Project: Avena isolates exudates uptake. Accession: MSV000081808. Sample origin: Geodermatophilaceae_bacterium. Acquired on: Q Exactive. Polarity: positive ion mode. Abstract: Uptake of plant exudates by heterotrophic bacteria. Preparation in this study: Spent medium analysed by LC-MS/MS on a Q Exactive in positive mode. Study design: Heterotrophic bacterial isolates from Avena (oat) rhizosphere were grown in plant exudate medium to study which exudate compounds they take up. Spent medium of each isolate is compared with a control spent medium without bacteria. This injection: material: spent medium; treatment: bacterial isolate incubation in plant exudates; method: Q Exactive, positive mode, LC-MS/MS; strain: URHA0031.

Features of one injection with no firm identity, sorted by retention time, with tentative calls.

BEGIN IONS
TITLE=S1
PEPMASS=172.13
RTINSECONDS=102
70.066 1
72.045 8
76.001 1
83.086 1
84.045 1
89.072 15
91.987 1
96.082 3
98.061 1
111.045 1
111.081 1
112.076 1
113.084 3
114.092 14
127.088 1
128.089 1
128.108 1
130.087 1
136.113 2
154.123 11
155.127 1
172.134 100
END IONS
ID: Unknown.

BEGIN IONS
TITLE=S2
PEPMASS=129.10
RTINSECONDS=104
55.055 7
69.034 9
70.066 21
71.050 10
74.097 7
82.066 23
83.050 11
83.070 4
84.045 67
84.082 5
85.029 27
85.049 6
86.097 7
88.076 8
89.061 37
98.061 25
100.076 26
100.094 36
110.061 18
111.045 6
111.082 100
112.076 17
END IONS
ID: Small ions: 74.097 C4H12N+.

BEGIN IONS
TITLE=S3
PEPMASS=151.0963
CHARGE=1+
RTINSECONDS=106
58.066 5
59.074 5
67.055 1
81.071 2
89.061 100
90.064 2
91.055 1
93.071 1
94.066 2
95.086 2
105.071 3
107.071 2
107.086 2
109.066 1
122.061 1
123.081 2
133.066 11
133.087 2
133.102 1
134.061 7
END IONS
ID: Small ions: 89.061 C4H9O2+. Often a marker: 89.061 (polyethylene glycol unit); isomers are possible.

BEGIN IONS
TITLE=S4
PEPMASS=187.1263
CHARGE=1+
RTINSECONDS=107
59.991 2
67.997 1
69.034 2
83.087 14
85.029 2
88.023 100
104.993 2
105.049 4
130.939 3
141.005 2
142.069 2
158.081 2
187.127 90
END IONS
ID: Small ions: 83.087 C6H11+.

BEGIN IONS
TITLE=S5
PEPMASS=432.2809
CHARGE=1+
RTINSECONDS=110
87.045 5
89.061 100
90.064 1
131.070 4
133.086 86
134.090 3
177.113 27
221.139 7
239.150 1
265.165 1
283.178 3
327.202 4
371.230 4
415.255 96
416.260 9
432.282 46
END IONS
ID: Small ions: 89.061 C4H9O2+. Often a marker: 89.061 (polyethylene glycol unit); isomers are possible.

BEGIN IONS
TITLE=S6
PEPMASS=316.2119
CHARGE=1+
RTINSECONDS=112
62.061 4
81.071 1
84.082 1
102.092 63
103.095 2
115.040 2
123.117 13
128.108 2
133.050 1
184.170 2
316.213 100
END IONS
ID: Small ions: 123.117 C9H15+, 102.092 C5H12NO+, 62.061 C2H8NO+.

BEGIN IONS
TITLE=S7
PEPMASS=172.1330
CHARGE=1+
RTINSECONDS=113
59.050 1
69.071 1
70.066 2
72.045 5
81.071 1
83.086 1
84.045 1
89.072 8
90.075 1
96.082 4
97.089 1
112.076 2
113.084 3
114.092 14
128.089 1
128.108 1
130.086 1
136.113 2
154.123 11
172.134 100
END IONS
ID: Small ions: 114.092 C6H12NO+, 96.082 C6H10N+, 84.045 C4H6NO+, 72.045 C3H6NO+, 70.066 C4H8N+, 59.050 C3H7O+.

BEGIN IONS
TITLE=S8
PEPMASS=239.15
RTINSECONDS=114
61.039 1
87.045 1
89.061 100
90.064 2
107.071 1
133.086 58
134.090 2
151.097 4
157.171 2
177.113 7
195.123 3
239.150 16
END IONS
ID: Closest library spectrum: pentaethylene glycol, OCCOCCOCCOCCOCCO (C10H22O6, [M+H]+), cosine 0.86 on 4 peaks; too weak to name it. Small ions: 89.061 C4H9O2+. Often a marker: 89.061 (polyethylene glycol unit); isomers are possible.

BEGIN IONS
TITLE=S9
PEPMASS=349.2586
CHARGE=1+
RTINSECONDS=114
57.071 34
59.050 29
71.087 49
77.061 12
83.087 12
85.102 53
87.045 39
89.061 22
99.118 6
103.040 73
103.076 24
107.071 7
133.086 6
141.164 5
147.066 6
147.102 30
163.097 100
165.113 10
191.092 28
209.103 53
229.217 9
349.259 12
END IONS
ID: Reads as magnesium adduct ion (MgC18H35N3O2+).

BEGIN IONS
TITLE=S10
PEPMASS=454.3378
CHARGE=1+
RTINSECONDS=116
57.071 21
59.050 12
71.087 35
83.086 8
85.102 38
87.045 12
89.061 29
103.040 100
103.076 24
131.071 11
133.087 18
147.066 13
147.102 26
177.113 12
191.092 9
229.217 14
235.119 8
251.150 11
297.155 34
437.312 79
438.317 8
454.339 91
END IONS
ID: Small ions: 133.087 C6H13O3+, 103.076 C5H11O2+, 103.040 C4H7O3+, 89.061 C4H9O2+, 85.102 C6H13+, 71.087 C5H11+, 59.050 C3H7O+, 57.071 C4H9+. Often a marker: 133.087 (polyethylene glycol unit), 89.061 (polyethylene glycol unit); isomers are possible.

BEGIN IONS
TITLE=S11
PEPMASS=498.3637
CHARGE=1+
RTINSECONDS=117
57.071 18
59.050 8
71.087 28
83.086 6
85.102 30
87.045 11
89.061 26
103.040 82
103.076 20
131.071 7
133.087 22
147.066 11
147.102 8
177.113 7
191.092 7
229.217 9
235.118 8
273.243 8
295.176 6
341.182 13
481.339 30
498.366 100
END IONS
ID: Small ions: 133.087 C6H13O3+, 103.076 C5H11O2+, 103.040 C4H7O3+, 89.061 C4H9O2+, 87.045 C4H7O2+, 85.102 C6H13+, 71.087 C5H11+, 57.071 C4H9+. Often a marker: 133.087 (polyethylene glycol unit), 89.061 (polyethylene glycol unit); isomers are possible.

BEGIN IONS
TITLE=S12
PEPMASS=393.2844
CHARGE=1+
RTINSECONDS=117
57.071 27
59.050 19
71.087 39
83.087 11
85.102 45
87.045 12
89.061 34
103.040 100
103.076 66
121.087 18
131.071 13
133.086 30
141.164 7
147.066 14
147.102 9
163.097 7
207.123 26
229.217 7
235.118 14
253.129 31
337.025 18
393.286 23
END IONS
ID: Small ions: 121.087 C5H13O3+, 103.076 C5H11O2+, 103.040 C4H7O3+, 89.061 C4H9O2+, 85.102 C6H13+, 71.087 C5H11+, 59.050 C3H7O+, 57.071 C4H9+. Often a marker: 89.061 (polyethylene glycol unit); isomers are possible.

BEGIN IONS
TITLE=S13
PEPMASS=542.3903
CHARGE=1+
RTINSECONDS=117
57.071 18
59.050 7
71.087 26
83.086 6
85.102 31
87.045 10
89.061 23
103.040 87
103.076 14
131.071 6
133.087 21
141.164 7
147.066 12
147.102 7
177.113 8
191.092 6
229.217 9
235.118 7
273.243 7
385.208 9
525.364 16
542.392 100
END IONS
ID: Small ions: 141.164 C10H21+, 103.076 C5H11O2+, 103.040 C4H7O3+, 89.061 C4H9O2+, 87.045 C4H7O2+, 85.102 C6H13+, 71.087 C5H11+, 57.071 C4H9+. Often a marker: 89.061 (polyethylene glycol unit); isomers are possible.

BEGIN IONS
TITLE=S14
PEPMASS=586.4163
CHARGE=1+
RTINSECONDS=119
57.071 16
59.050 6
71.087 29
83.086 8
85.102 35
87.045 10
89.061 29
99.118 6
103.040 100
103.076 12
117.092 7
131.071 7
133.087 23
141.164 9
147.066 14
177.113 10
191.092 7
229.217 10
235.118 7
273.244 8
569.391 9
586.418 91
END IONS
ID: Small ions: 141.164 C10H21+, 103.076 C5H11O2+, 103.040 C4H7O3+, 89.061 C4H9O2+, 87.045 C4H7O2+, 85.102 C6H13+, 71.087 C5H11+, 57.071 C4H9+. Often a marker: 89.061 (polyethylene glycol unit); isomers are possible.

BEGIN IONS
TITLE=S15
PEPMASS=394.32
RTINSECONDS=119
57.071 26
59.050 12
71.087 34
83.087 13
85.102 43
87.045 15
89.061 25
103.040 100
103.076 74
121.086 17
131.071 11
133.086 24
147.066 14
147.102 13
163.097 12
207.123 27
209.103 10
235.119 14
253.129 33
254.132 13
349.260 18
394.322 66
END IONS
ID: Small ions: 121.086 C5H13O3+, 103.076 C5H11O2+, 103.040 C4H7O3+, 89.061 C4H9O2+, 87.045 C4H7O2+, 85.102 C6H13+, 71.087 C5H11+, 57.071 C4H9+. Often a marker: 89.061 (polyethylene glycol unit); isomers are possible.

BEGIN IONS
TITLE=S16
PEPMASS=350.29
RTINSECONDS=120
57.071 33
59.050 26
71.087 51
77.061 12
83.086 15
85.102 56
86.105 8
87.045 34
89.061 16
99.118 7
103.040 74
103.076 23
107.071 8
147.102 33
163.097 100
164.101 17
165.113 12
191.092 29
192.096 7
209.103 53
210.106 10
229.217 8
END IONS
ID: Small ions: 103.076 C5H11O2+, 103.040 C4H7O3+, 89.061 C4H9O2+, 87.045 C4H7O2+, 85.102 C6H13+, 71.087 C5H11+, 59.050 C3H7O+, 57.071 C4H9+. Often a marker: 89.061 (polyethylene glycol unit); isomers are possible.

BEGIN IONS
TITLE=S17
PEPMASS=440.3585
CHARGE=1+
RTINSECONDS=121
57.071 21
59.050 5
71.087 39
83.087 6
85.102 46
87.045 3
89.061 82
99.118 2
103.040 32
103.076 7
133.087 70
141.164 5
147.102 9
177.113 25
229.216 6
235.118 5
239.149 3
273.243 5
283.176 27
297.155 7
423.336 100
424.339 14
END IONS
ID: Small ions: 147.102 C7H15O3+, 103.076 C5H11O2+, 103.040 C4H7O3+, 89.061 C4H9O2+, 85.102 C6H13+, 83.087 C6H11+, 71.087 C5H11+, 57.071 C4H9+. Often a marker: 89.061 (polyethylene glycol unit); isomers are possible.

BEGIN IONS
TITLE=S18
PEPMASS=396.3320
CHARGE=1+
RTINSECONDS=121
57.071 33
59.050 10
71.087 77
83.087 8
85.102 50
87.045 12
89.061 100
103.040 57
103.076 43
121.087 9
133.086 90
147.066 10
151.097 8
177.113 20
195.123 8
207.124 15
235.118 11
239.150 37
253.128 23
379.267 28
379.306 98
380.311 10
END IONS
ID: Small ions: 103.076 C5H11O2+, 103.040 C4H7O3+, 89.061 C4H9O2+, 87.045 C4H7O2+, 85.102 C6H13+, 71.087 C5H11+, 59.050 C3H7O+, 57.071 C4H9+. Often a marker: 89.061 (polyethylene glycol unit); isomers are possible.

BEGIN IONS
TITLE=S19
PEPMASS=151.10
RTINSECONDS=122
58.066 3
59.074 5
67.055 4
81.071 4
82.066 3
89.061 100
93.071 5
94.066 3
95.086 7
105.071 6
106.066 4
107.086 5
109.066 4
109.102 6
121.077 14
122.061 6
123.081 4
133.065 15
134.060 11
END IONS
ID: Small ions: 122.061 C7H8NO+, 121.077 C7H9N2+, 109.102 C8H13+, 107.086 C8H11+, 105.071 C8H9+, 95.086 C7H11+.

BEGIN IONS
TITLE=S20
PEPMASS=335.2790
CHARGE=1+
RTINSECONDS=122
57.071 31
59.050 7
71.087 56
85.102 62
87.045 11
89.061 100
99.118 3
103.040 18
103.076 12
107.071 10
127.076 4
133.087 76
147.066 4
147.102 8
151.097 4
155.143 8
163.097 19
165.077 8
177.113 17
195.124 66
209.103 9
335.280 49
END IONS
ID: Small ions: 107.071 C4H11O3+, 103.076 C5H11O2+, 103.040 C4H7O3+, 89.061 C4H9O2+, 87.045 C4H7O2+, 85.102 C6H13+, 71.087 C5H11+, 57.071 C4H9+. Often a marker: 89.061 (polyethylene glycol unit); isomers are possible.

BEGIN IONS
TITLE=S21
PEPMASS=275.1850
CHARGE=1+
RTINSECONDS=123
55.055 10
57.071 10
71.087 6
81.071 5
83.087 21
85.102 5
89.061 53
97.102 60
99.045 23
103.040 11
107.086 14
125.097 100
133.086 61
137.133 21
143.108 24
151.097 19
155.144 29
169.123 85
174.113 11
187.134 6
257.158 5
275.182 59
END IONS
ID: Small ions: 143.108 C8H15O2+, 137.133 C10H17+, 125.097 C8H13O+, 107.086 C8H11+, 99.045 C5H7O2+, 97.102 C7H13+, 89.061 C4H9O2+, 83.087 C6H11+. Often a marker: 89.061 (polyethylene glycol unit); isomers are possible.

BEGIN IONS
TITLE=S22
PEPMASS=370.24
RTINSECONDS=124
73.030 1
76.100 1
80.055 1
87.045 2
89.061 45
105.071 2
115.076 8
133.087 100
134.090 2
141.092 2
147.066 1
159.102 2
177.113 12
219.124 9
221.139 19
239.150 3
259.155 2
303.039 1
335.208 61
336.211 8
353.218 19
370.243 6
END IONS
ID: Small ions: 115.076 C6H11O2+, 89.061 C4H9O2+. Often a marker: 89.061 (polyethylene glycol unit); isomers are possible.
